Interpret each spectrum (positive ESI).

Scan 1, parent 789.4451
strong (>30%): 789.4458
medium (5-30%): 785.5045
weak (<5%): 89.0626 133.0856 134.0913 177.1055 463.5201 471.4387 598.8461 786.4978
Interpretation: Best ion formula, uncertain: C34H70NaO18+. Another ion of the same compound would help confirm this. It comes off at 195 s.

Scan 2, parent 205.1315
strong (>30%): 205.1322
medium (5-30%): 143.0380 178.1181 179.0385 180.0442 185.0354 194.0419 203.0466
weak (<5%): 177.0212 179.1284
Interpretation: Composition C10H18N2NaO+; not identified further. A better scan would help confirm this. It comes off at 195 s.

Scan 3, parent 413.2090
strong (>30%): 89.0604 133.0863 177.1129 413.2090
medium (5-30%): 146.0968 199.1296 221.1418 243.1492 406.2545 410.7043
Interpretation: Low-mass fragments fit 146.0968 C10H12N+, 133.0863 C6H13O3+, 89.0604 C4H9O2+. It comes off at 196 s.

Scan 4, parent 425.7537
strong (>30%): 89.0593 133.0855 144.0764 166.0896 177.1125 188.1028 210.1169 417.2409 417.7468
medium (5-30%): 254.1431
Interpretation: Low-mass fragments fit 89.0593 C4H9O2+. It comes off at 196 s.

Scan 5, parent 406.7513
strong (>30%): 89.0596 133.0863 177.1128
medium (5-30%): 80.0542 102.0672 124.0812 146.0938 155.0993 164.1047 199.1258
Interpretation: Low-mass fragments fit 133.0863 C6H13O3+, 89.0596 C4H9O2+. It comes off at 197 s.

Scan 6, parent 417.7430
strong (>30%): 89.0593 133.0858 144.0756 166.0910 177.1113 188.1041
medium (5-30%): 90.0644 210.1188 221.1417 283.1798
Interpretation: Low-mass fragments fit 144.0756 C5H10N3O2+, 133.0858 C6H13O3+, 89.0593 C4H9O2+. It comes off at 197 s.

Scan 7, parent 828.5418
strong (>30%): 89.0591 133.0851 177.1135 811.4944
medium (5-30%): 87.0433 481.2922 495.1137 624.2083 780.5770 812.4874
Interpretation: Low-mass fragments fit 89.0591 C4H9O2+, 87.0433 C4H7O2+. It comes off at 197 s.

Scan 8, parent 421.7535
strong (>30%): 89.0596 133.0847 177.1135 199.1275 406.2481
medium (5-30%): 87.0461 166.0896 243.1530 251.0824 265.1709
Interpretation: Low-mass fragments fit 89.0596 C4H9O2+. It comes off at 198 s.

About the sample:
Source: Homo sapiens
Acquired on: maXis impact HD
Method: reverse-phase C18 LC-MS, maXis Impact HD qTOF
Extract: 90% ethanol-water
Material: stool (fecal swab)
Dataset: American Gut Phase 1 - Metabolomics
Tags: human, stool, fecal, metabolome
